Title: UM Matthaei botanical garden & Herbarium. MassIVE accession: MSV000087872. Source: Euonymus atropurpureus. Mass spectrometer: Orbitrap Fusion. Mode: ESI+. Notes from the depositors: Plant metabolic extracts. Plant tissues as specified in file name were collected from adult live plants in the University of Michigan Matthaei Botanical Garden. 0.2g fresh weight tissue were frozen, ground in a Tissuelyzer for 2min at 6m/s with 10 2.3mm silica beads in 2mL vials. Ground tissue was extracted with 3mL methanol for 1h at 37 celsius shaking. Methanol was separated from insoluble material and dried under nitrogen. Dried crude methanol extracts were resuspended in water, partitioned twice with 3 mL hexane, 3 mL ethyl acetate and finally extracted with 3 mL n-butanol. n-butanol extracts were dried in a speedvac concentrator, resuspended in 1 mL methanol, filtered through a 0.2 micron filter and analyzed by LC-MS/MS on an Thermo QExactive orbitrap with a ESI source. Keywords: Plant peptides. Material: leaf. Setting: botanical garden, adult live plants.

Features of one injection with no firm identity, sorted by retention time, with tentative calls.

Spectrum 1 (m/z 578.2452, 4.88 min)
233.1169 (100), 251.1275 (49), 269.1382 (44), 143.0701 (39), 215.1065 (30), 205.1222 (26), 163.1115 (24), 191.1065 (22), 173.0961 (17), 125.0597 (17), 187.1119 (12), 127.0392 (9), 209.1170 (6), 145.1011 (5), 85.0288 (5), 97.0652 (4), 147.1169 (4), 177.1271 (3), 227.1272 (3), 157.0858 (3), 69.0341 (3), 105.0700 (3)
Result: Ion C25H40NO14+, likely [M+NH4]+ of C25H36O14; structure open.
Annotated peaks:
269.1382 C14H21O5+
251.1275 C14H19O4+
233.1169 C14H17O3+
215.1065 C14H15O2+
209.1170 C12H17O3+
205.1222 C13H17O2+
191.1065 C12H15O2+
187.1119 C13H15O+
173.0961 C12H13O+
163.1115 C11H15O+
147.1169 C11H15+
145.1011 C11H13+
143.0701 C7H11O3+
127.0392 C6H7O3+
125.0597 C7H9O2+
97.0652 C6H9O+
85.0288 C4H5O2+

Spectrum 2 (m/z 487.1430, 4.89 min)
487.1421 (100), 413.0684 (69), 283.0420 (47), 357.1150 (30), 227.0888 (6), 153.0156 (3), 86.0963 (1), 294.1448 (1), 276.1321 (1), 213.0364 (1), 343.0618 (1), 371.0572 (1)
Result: Tentative formulas, best first: C19H28NaO13+ 0.31.

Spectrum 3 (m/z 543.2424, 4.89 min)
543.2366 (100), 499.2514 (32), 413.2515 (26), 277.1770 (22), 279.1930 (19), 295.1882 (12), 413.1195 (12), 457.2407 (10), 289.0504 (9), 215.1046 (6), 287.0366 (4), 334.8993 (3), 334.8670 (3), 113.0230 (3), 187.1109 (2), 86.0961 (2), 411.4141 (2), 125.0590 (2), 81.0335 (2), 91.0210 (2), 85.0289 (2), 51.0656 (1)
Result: Losses from the precursor: CO2 to 499.2514, C3H2O3 to 457.2407. Low-mass fragments fit 113.0230 C5H5O3+, 86.0961 C5H12N+, 85.0289 C4H5O2+.
